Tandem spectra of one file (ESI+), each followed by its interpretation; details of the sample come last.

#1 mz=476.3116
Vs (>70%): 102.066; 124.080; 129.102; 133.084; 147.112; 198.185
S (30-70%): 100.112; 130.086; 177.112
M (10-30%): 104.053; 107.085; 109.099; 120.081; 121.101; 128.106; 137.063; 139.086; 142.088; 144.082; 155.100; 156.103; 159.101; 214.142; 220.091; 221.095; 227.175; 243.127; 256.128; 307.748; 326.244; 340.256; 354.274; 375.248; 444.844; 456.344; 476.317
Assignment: C23H46N3O5S+; most likely C23H45N3O5S as [M+H]+. No structure assigned. A better scan would help confirm this. Eluted at 7.7 min.
Possible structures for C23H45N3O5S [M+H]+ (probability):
- CCCCCCCCCC(O)CC(=O)NC(CCSC)C(=O)NC(CCCCN)C(=O)O (in silico) 19%
- something else 81%

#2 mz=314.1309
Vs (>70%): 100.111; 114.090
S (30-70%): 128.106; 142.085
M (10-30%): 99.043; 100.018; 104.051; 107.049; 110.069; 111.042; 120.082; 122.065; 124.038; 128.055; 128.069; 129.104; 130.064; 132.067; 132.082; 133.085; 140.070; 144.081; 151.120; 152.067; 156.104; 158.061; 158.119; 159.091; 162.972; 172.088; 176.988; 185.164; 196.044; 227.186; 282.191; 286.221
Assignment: Small ions: 100.111 C6H14N+. Eluted at 5.0 min.

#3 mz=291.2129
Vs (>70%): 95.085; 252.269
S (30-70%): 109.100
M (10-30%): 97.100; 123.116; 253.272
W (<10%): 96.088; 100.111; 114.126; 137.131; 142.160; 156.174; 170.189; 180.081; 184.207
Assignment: Small ions: 170.189 C11H24N+, 97.100 C7H13+. Eluted at 11.5 min.

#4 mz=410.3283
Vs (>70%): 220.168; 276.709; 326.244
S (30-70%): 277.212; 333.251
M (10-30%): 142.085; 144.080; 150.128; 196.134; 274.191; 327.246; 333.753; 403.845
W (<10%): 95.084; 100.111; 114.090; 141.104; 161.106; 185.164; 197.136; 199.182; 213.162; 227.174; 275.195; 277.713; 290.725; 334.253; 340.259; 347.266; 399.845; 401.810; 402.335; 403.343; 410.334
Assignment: Small ions: 150.128 C10H16N+, 100.111 C6H14N+. Eluted at 8.3 min.

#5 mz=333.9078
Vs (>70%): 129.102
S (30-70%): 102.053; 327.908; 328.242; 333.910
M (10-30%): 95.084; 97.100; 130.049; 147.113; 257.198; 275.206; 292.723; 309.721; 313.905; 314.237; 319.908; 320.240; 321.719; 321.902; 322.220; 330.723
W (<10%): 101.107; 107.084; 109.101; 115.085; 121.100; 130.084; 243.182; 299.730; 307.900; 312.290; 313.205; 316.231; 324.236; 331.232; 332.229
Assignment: Precursor loses HF to 313.905. Small ions: 115.085 C5H11N2O+, 109.101 C8H13+, 102.053 C4H8NO2+, 101.107 C5H13N2+, 97.100 C7H13+. Eluted at 7.0 min.

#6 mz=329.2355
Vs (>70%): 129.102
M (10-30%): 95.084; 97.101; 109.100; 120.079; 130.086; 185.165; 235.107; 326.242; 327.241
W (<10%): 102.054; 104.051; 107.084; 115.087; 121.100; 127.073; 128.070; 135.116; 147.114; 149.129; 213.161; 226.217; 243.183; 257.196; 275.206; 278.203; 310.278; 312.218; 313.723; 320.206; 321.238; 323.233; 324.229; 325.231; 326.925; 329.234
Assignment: Small ions: 115.087 C5H11N2O+, 102.054 C4H8NO2+, 97.101 C7H13+. Eluted at 7.1 min.

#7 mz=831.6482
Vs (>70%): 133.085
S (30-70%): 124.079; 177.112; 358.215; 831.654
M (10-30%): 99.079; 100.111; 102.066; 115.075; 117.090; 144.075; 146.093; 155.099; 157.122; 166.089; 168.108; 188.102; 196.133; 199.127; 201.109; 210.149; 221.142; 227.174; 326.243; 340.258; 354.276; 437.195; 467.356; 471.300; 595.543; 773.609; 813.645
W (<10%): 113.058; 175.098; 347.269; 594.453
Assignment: Precursor loses H2O to 813.645. Small ions: 100.111 C6H14N+. Eluted at 9.0 min.

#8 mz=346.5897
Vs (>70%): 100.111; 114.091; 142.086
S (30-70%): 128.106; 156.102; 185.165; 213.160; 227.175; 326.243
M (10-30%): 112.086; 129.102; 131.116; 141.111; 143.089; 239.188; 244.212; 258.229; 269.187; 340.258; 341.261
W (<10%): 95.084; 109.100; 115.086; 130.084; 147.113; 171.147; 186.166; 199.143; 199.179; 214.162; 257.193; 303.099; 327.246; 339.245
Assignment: Small ions: 115.086 C5H11N2O+, 100.111 C6H14N+. Eluted at 5.8 min.

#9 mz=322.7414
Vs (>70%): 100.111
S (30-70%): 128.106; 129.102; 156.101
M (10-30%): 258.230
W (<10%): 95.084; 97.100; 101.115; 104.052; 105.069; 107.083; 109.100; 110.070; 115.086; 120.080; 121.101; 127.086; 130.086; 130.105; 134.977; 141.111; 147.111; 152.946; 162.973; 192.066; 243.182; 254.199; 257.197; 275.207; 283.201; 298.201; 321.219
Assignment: Small ions: 121.101 C9H13+, 115.086 C5H11N2O+, 100.111 C6H14N+, 97.100 C7H13+. Eluted at 5.9 min.

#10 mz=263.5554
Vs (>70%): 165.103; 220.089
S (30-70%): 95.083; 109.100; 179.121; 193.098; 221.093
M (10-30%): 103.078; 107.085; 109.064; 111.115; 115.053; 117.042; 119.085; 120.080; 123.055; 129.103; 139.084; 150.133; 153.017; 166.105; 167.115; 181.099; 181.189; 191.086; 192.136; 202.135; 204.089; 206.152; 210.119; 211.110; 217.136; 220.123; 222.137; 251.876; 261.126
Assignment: No annotation. Eluted at 7.6 min.

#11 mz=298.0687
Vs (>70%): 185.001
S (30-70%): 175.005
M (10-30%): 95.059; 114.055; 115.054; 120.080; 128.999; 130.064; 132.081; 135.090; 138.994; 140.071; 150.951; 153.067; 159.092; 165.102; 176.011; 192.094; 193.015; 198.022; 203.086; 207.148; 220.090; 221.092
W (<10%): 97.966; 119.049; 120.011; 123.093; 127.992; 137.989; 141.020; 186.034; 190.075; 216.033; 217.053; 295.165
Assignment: Small ions: 123.093 C7H11N2+, 114.055 C5H8NO2+. Eluted at 4.3 min.

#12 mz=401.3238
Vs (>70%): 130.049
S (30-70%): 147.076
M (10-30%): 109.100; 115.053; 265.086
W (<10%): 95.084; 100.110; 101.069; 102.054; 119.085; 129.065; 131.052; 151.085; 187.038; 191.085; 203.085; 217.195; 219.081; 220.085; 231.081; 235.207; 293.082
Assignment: Small ions: 102.054 C4H8NO2+, 101.069 C4H9N2O+. Eluted at 9.5 min.

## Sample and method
Organism: Photorhabdus or Xenorhabdus
Instrument: impact
Preparation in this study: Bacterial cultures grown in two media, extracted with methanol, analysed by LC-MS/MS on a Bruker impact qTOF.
Method: Bruker impact qTOF LC-MS/MS
Extract: methanol
Material: bacterial culture extract
Data set: PhotoXeno Thai screen
